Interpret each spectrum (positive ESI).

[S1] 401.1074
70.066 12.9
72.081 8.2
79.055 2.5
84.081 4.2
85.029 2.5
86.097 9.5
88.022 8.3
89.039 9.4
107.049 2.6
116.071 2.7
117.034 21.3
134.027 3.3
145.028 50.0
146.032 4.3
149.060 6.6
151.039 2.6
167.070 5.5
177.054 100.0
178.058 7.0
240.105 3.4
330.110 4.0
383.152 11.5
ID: Low-mass fragments fit 89.039 C7H5+, 86.097 C5H12N+, 70.066 C4H8N+. No confident formula. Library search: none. Energy setting: 27.5.

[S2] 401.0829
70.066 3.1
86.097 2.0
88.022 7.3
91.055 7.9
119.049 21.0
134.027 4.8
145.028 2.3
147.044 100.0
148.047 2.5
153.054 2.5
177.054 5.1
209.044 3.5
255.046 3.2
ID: Low-mass fragments fit 91.055 C7H7+. Ranked ion formulas (unconfirmed): C16H21N2O6S2+ (score 0.44, explains 93%). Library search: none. Energy setting: 27.5.

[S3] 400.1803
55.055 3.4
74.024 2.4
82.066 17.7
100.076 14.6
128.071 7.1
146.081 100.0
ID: Low-mass fragments fit 146.081 C6H12NO3+, 100.076 C5H10NO+, 82.066 C5H8N+. Ranked ion formulas (unconfirmed): C15H30NO11+ (score 0.88, explains 84%). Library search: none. Energy setting: 27.5.

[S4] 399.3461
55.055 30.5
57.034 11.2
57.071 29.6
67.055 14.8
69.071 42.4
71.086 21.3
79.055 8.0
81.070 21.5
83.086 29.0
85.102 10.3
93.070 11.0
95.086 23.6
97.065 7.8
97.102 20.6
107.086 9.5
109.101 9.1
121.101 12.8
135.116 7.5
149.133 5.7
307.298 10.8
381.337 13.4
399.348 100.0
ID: Precursor loses H2O to 381.337. Peaks explained: 83.086 C6H11+, 69.071 C5H9+, 57.071 C4H9+, 55.055 C4H7+. Likely formula C24H46O4 ([M+H]+, ion C24H47O4+). Energy setting: 27.5.
Chance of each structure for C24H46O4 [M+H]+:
Dilauroyl peroxide, CCCCCCCCCCCC(=O)OOC(=O)CCCCCCCCCCC (0.07)
CCCCCCCCCCCCCCCCC(C)(O)CC1(C)OC(=O)CC1O (0.04)
not listed (0.89)

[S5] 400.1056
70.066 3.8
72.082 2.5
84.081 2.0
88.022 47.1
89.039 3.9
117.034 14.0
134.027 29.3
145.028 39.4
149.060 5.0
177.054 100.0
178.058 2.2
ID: Ranked ion formulas (unconfirmed): C17H22NO8S+ (score 0.57, explains 90%). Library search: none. Energy setting: 27.5.

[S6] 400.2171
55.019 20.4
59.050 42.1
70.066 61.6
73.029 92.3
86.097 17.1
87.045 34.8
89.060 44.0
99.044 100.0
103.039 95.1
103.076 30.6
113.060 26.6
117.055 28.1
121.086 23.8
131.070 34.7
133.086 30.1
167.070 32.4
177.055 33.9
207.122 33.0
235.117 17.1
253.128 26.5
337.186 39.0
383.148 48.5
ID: Ion formula probably C16H34NO10+. Energy setting: 27.5.

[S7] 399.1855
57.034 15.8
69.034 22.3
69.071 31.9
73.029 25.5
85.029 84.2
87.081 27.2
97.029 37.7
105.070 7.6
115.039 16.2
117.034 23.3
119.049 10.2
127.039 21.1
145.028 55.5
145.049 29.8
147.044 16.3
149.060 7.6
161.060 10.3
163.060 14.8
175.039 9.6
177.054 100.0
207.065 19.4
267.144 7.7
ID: Assigned ions: 177.054 C10H9O3+, 145.028 C9H5O2+, 97.029 C5H5O2+, 85.029 C4H5O2+. Likely formula C16H30O11 ([M+H]+, ion C16H31O11+). Energy setting: 27.5.

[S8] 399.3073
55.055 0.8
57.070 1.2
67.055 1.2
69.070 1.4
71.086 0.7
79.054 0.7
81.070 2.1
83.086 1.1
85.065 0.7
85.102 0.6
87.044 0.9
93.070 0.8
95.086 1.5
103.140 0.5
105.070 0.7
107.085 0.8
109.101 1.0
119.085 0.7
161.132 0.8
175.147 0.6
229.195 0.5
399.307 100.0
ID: Low-mass fragments fit 95.086 C7H11+, 81.070 C6H9+, 69.070 C5H9+. Ranked ion formulas (unconfirmed): C21H44NaO5+ (score 0.10, explains 83%). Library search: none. Energy setting: 27.5.

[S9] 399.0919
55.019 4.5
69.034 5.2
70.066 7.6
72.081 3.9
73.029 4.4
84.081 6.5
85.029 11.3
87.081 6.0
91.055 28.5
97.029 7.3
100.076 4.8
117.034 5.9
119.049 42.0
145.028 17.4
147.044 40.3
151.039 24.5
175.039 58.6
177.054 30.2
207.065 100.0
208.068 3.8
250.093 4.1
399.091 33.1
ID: Assigned ions: 207.065 C11H11O4+, 177.054 C10H9O3+, 175.039 C10H7O3+, 147.044 C9H7O2+, 119.049 C8H7O+, 91.055 C7H7+. Likely formula C17H18O11 ([M+H]+, ion C17H19O11+). Energy setting: 27.5.
Chance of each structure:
COc1cc(C=CC(=O)OC(=O)C2OC(=O)C(O)C(O)C2O)cc(OC)c1O as [M+H]+ (0.38)
COc1cc(C=CC(=O)C(O)(C(=O)O)C(CC(=O)O)C(=O)O)cc(OC)c1O as [M+H]+ (0.19)
2-O-sinapoyl-glucaric acid, COc1cc(C=CC(=O)OC(C(=O)O)C(O)C(O)C(O)C(=O)O)cc(OC)c1O as [M+H-H2O]+ (0.03)
not listed (0.40)

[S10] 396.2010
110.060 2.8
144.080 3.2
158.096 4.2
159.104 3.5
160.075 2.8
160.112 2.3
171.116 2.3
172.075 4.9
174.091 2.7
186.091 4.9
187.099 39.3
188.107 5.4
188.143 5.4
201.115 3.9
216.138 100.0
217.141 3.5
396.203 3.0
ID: Precursor loses C6H12O6 to 216.138. Peaks explained: 216.138 C14H18NO+, 188.143 C13H18N+, 188.107 C12H14NO+. Ion formula probably C20H30NO7+. Energy setting: 27.5.

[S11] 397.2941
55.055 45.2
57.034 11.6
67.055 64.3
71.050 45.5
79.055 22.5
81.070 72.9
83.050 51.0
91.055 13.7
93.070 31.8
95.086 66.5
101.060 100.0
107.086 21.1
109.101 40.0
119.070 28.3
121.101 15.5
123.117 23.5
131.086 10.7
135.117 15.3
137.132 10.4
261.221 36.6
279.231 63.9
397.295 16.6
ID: Tentatively CCC=CCC=CCC=CCCCCCCCC(=O)OCC(CO)(CO)CO or a related isomer (C23H40O5, [M+H]+). Energy setting: 27.5.
Chance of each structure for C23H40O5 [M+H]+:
CCC=CCC=CCC=CCCCCCCCC(=O)OCC(CO)(CO)CO (0.33)
not listed (0.67)

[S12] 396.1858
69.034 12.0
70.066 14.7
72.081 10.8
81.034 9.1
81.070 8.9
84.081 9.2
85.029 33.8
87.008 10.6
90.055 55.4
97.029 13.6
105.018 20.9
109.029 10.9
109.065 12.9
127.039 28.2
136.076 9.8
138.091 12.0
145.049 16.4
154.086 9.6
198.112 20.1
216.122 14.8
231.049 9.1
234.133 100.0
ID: Precursor loses C6H10O5 to 234.133, C6H12O6 to 216.122, C12H20O10 to 72.081. Peaks explained: 234.133 C10H20NO5+, 90.055 C3H8NO2+, 85.029 C4H5O2+. Likely formula C16H29NO10 ([M+H]+, ion C16H30NO10+). Energy setting: 27.5.

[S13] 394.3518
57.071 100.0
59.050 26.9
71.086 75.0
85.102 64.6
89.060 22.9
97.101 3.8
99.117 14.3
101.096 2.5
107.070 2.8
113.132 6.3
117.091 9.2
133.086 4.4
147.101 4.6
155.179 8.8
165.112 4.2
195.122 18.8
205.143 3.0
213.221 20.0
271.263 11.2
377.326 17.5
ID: Precursor loses NH3 to 377.326. Likely formula C21H44O5 ([M+NH4]+, ion C21H48NO5+). Energy setting: 27.5.
Chance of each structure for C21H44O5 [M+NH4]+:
2-[2-[2-(2-tridecoxyethoxy)ethoxy]ethoxy]ethanol, CCCCCCCCCCCCCOCCOCCOCCOCCO (0.48)
not listed (0.52)

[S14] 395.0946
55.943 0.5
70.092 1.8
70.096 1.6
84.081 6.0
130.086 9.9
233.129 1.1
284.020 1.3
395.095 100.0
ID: Low-mass fragments fit 130.086 C6H12NO2+, 84.081 C5H10N+. Often a marker: 84.081 (lysine or pipecolate immonium); isomers are possible. No confident formula. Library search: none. Energy setting: 27.5.

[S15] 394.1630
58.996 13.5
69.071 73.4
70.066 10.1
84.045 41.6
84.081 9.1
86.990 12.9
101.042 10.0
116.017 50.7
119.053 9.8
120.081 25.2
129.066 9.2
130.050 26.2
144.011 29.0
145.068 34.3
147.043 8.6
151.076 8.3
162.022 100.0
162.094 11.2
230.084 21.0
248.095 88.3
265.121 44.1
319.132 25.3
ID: Precursor loses C2H5NO2 to 319.132, C5H7NO3 to 265.121. Main product ions: 248.095 C10H18NO4S+, 162.022 C5H8NO3S+, 69.071 C5H9+. Tentatively NC(CCC(=O)NC(CSCCCCCO)C(=O)NCC(=O)O)C(=O)O or a related isomer (C15H27N3O7S, [M+H]+). Energy setting: 27.5.
Chance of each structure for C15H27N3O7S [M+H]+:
NC(CCC(=O)NC(CSCCCCCO)C(=O)NCC(=O)O)C(=O)O (0.11)
CCCC(O)CSCC(NC(=O)CCC(N)C(=O)O)C(=O)NCC(=O)O (0.06)
not listed (0.83)

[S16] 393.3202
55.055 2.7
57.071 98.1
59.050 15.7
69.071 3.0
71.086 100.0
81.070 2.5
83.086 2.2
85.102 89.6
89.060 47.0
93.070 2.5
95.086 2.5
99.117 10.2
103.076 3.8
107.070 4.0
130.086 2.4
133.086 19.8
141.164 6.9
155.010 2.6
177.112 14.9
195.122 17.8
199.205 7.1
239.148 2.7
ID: Assigned ions: 85.102 C6H13+, 71.086 C5H11+, 57.071 C4H9+. Tentatively 2-[2-[2-[2-(2-undecoxyethoxy)ethoxy]ethoxy]ethoxy]ethanol, CCCCCCCCCCCOCCOCCOCCOCCOCCO or a related isomer (C21H44O6, [M+H]+). Likely class: Organooxygen compounds. Energy setting: 27.5.
Chance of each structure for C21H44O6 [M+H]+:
2-[2-[2-[2-(2-undecoxyethoxy)ethoxy]ethoxy]ethoxy]ethanol, CCCCCCCCCCCOCCOCCOCCOCCOCCO (0.68)
not listed (0.32)

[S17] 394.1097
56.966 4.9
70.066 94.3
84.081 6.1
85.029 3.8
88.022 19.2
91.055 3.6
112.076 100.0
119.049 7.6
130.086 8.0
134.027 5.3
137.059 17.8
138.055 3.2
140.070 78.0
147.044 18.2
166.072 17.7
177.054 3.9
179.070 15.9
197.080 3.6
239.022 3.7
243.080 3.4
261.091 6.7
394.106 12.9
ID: Low-mass fragments fit 140.070 C7H10NO2+, 112.076 C6H10NO+, 70.066 C4H8N+. Often a marker: 70.066 (proline immonium); isomers are possible. Ranked ion formulas (unconfirmed): C14H24N3O6S2+ (score 0.48, explains 95%); C22H20NO4S+ (score 0.29, explains 89%). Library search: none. Energy setting: 27.5.

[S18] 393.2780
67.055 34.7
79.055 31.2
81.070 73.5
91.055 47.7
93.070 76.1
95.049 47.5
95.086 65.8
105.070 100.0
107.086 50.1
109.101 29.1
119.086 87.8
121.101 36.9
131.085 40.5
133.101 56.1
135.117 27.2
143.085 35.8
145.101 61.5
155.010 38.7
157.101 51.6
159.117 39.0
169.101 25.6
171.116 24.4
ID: Likely formula C27H36O2 ([M+H]+, ion C27H37O2+). Energy setting: 27.5.
Chance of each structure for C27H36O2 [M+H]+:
3-hydroxy-10'-apo-alpha-carotenal, CC(C=CC=O)=CC=CC=C(C)C=CC=C(C)C=CC1C(C)=CC(O)CC1(C)C (0.37)
not listed (0.63)

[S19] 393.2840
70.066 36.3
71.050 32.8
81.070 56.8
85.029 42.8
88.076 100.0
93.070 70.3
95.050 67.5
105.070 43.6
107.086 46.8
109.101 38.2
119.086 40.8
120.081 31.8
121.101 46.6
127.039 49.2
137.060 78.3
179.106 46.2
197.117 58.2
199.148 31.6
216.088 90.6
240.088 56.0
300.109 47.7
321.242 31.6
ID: Low-mass fragments fit 95.050 C6H7O+, 93.070 C7H9+, 88.076 C4H10NO+. No confident formula. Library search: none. Energy setting: 27.5.

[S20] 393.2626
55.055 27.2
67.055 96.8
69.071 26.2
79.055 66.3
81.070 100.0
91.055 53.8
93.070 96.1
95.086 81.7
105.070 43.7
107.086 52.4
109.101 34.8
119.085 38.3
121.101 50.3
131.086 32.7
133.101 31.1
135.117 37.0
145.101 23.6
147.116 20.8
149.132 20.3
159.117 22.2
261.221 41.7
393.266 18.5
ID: Precursor loses C5H8O4 to 261.221. Likely formula C21H38O5 ([M+Na]+, ion C21H38NaO5+). Energy setting: 27.5.

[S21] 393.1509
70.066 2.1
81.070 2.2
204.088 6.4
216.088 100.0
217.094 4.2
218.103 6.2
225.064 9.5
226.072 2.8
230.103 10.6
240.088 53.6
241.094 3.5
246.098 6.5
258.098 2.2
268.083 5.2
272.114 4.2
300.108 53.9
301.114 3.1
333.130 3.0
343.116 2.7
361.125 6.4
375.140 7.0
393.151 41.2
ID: [M+H]+ of C16H20N6O6; best candidate, uncertain: COC(=O)NC(C(=O)OC)C(O)Cc1c(C)nc2n(C)c3nc[nH]c3c(=O)n12. Energy setting: 27.5.
Chance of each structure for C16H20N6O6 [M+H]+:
COC(=O)NC(C(=O)OC)C(O)Cc1c(C)nc2n(C)c3nc[nH]c3c(=O)n12 (0.65)
COC(=O)NC(CC(O)c1c(C)nc2n(C)c3nc[nH]c3c(=O)n12)C(=O)OC (in silico) (0.03)
not listed (0.32)

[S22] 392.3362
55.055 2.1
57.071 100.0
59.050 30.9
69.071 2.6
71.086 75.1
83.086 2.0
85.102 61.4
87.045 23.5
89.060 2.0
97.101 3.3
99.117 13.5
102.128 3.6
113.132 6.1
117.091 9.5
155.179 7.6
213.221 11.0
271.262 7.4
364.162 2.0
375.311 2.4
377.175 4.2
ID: Likely formula C21H42O5 ([M+NH4]+, ion C21H46NO5+). Energy setting: 27.5.

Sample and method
Species named by the depositors: Pithecellobium dulce
Acquired on: Q Exactive
Study: Reference metabolome of Pithecellobium dulce, several tissues, redundant spectra removed
